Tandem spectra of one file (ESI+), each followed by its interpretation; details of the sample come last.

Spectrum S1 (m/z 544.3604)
527.3340 100 C32H47O6+ (NH3 lost)
526.2852 92
514.3140 65 C30H44NO6+ (C2H6 lost)
496.2866 37
471.3063 18
403.2486 10
509.3771 9
508.3202 5
535.3224 5
264.0605 5
535.9963 4
501.2874 4
498.2905 4
513.3308 3
484.3570 3
305.2319 3
183.9915 3
285.1586 3
495.2569 3
488.1651 2
304.2204 2
281.1595 2
-> Best ion formula, uncertain: C32H50NO6+. Elutes at 12.9 min.

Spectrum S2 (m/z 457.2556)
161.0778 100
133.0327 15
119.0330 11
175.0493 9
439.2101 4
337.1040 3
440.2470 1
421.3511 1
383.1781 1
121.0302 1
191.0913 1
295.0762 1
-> Best ion formula, uncertain: C27H37O6+. This scan alone may not settle the call. Some main peaks are unassigned, so the spectrum may be mixed. Elutes at 13.0 min.

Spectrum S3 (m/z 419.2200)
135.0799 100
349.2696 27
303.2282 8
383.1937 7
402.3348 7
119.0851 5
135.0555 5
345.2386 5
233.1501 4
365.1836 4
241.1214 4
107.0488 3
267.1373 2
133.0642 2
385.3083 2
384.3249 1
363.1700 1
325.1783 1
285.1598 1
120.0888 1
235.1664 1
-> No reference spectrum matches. Formula: undetermined. By mass alone: 135.0799 C9H11O+, 119.0851 C9H11+. Elutes at 13.1 min.

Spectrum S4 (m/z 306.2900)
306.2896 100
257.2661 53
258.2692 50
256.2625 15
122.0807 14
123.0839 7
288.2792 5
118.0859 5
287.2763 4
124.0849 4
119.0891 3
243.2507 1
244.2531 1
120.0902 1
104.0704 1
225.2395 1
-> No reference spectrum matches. Formula: undetermined. Elutes at 13.2 min.

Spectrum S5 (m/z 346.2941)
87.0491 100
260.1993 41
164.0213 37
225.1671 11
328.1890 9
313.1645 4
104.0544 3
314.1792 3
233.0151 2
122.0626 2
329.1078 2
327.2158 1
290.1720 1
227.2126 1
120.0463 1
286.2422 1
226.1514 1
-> The ion is C19H40NO4+. This scan alone may not settle the call. Some main peaks are unassigned, so the spectrum may be mixed. Elutes at 13.2 min.

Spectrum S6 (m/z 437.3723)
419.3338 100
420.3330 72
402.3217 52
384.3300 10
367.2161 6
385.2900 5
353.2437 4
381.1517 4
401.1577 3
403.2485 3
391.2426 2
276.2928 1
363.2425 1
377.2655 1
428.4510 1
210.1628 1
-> Best ion formula, uncertain: C26H49N2O3+. This scan alone may not settle the call. Elutes at 13.2 min.

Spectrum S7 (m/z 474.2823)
209.1162 100 C12H17O3+
135.0798 35 C9H11O+
191.1055 21 C12H15O2+
119.0850 16 C9H11+
161.0953 15 C11H13O+
99.0799 8 C6H11O+
304.2811 7
173.0952 7 C12H13O+
133.0854 6
263.2005 6 C17H27O2+
165.0904 6 C10H13O2+
233.1487 5
139.0720 5
133.0645 5 C9H9O+
359.2028 5
91.0570 4
219.1714 3
384.0432 3
313.2912 3
132.0609 3
91.0985 2
378.8115 2
-> Ion C27H40NO6+, likely [M+NH4]+ of C27H36O6; structure open. Elutes at 13.2 min.

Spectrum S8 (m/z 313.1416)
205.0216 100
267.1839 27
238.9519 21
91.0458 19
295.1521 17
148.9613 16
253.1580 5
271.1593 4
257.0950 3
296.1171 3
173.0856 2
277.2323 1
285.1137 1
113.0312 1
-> The ion is C19H21O4+. This scan alone may not settle the call. Some main peaks are unassigned, so the spectrum may be mixed. Elutes at 13.4 min.

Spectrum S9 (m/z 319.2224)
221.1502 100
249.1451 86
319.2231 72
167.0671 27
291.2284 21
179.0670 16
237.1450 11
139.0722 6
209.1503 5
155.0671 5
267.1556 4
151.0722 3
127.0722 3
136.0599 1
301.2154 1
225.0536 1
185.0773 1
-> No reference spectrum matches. Formula candidates: C18H32NaO3+ 0.15. Losses from the precursor: CO to 291.2284. Elutes at 13.4 min.

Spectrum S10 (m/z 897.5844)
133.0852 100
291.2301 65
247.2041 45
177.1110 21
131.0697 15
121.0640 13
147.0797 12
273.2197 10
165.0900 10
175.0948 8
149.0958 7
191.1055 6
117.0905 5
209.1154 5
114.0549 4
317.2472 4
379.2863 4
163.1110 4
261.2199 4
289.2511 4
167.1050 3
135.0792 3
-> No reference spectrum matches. Formula: undetermined. By mass alone: 149.0958 C10H13O+, 133.0852 C6H13O3+, 131.0697 C6H11O3+, 117.0905 C6H13O2+. Elutes at 13.6 min.

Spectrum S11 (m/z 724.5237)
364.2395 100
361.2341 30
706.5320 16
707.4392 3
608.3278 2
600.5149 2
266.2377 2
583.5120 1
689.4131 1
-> The ion is C41H75NO7P+. Likely class: Glycerophospholipids. This scan alone may not settle the call. Elutes at 13.6 min.

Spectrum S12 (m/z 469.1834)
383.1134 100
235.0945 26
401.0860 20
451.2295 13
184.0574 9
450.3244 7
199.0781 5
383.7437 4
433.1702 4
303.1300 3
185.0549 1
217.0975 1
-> Best ion formula, uncertain: C26H29O8+. This scan alone may not settle the call. Elutes at 13.7 min.

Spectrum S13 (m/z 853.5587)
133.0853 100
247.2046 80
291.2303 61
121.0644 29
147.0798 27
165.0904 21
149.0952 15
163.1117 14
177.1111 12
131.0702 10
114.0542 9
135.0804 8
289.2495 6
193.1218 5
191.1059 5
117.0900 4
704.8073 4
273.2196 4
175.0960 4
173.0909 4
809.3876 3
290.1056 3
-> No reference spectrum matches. Formula: undetermined. By mass alone: 163.1117 C11H15O+, 135.0804 C9H11O+, 133.0853 C6H13O3+, 131.0702 C6H11O3+, 121.0644 C8H9O+, 114.0542 C5H8NO2+. Elutes at 13.7 min.

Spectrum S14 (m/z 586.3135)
135.0798 100 C9H11O+
325.1786 33 C21H25O3+
285.1474 32 C18H21O3+
569.2878 19 C36H41O6+ (NH3 lost)
191.1060 14 C12H15O2+
133.0643 10 C9H9O+
173.0952 10 C12H13O+
419.2197 5 C27H31O4+
107.0488 3
103.0388 2
457.2320 1
161.0958 1
267.1372 1
-> [M+NH4]+ of C36H40O6; a weak lead is CC(C)(c1ccc(O)cc1)c1ccc(OCC(O)COc2ccc(C(C)(C)c3ccc(OCC4CO4)cc3)cc2)cc1 or something close to it. Likely class: Benzene and substituted derivatives. Elutes at 13.7 min.
Candidates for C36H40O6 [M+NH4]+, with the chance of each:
- CC(C)(c1ccc(O)cc1)c1ccc(OCC(O)COc2ccc(C(C)(C)c3ccc(OCC4CO4)cc3)cc2)cc1, p=22%
- CC1(C)c2ccc(cc2)OCC(O)COc2ccc(cc2)C(C)(C)c2ccc(cc2)OCC(O)COc2ccc1cc2, p=22%
- something else, p=56%

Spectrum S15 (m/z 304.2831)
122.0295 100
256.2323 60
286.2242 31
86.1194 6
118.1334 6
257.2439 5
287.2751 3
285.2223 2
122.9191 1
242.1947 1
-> Best ion formula, uncertain: C17H38NO3+. This scan alone may not settle the call. Some main peaks are unassigned, so the spectrum may be mixed. Elutes at 13.8 min.

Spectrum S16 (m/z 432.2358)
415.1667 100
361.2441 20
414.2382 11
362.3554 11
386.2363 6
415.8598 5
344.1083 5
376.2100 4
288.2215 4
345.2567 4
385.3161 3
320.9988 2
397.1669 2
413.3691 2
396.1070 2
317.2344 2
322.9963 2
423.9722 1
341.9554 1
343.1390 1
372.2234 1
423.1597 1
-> Best ion formula, uncertain: C24H34NO6+. This scan alone may not settle the call. Some main peaks are unassigned, so the spectrum may be mixed. Elutes at 13.8 min.

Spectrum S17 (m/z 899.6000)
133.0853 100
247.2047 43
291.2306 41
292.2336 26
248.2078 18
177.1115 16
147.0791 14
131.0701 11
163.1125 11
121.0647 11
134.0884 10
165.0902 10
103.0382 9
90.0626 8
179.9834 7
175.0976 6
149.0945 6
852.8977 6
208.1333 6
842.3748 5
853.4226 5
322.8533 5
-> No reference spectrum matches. Formula: undetermined. By mass alone: 133.0853 C6H13O3+, 131.0701 C6H11O3+, 121.0647 C8H9O+, 103.0382 C4H7O3+. Elutes at 13.8 min.

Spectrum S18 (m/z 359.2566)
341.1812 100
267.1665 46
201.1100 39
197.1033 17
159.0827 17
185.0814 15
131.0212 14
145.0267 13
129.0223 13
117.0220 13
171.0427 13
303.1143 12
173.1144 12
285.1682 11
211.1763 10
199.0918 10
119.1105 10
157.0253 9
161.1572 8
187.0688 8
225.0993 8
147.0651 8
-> The ion is C23H35O3+. This scan alone may not settle the call. Some main peaks are unassigned, so the spectrum may be mixed. Elutes at 13.9 min.

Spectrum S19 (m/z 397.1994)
119.0852 100 C9H11+
135.0799 97 C9H11O+
133.0643 56 C9H9O+
207.1009 56 C12H15O3+
101.0230 29 C4H5O3+
107.0852 19 C8H11+
95.0489 14 C6H7O+
129.0542 12 C6H9O3+
263.1271 10 C15H19O4+
111.0438 9 C6H7O2+
161.0955 9 C11H13O+
145.1007 8 C11H13+
149.0955 8 C10H13O+
199.1111 8 C14H15O+
171.1162 7 C13H15+
157.1006 7 C12H13+
113.0594 6 C6H9O2+
133.1006 5 C10H13+
397.2026 4 C24H29O5+ precursor
249.1453 4
361.2341 3
173.0954 3
-> Best ion formula, uncertain: C24H29O5+. Elutes at 13.9 min.
Candidates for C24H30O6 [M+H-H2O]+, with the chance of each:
- Dimethyldibenzylidene sorbitol, Cc1ccc(C2OC3COC(c4ccc(C)c(C)c4)OC3C(C(O)CO)O2)cc1C, p=10%
- Cc1cc(C)cc(C2OC3COC(c4cc(C)cc(C)c4)OC3C(C(O)CO)O2)c1, p=3%
- something else, p=87%

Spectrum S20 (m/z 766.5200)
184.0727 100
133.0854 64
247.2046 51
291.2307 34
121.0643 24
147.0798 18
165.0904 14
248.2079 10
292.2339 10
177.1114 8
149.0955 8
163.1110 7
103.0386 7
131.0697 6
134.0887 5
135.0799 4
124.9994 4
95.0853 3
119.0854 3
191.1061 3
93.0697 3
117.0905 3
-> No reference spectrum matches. Formula: undetermined. By mass alone: 163.1110 C11H15O+, 149.0955 C10H13O+, 133.0854 C6H13O3+, 131.0697 C6H11O3+, 121.0643 C8H9O+, 103.0386 C4H7O3+. Elutes at 14.0 min.

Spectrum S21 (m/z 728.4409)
121.0643 100 C8H9O+
165.0903 45 C10H13O2+
133.0853 44 C6H13O3+
147.0798 12 C10H11O+
209.1163 8 C12H17O3+
93.0695 8 C7H9+
177.1116 7 C8H17O4+
149.0954 4 C10H13O+
131.0696 4
135.0799 3
175.0956 2
184.0727 2
119.0486 2
191.1063 2
117.0909 2
91.0539 2
163.1107 2
122.0679 1
166.0936 1
95.0491 1
344.9742 1
193.1207 1
-> [M+NH4]+ of C34H62O15; best candidate, uncertain: OCCOCCOCCOCCOCCOCCOCCOCCOCCOCCOCCOCCOCCOCCOc1ccccc1. Likely class: Phenol ethers. Elutes at 14.0 min.
Candidates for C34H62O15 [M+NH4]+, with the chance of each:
- OCCOCCOCCOCCOCCOCCOCCOCCOCCOCCOCCOCCOCCOCCOc1ccccc1, p=61%
- something else, p=39%

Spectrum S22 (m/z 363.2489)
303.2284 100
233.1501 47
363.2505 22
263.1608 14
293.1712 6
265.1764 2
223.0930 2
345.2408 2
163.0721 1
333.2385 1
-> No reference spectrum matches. Formula candidates: C20H36NaO4+ 0.24; C20H34F3O2+ 0.10. Losses from the precursor: C2H4O2 to 303.2284. Elutes at 14.0 min.

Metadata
Organism or sample type: Homo sapiens
Instrument: LTQ Orbitrap Velos
Preparation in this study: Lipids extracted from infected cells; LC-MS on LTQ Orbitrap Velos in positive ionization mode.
Sample: time: 24 h post-infection; material: cells; method: lipidomics, positive ionization, LTQ Orbitrap Velos; strain: 2B4; treatment: mock infection; dose: MOI 5
Title: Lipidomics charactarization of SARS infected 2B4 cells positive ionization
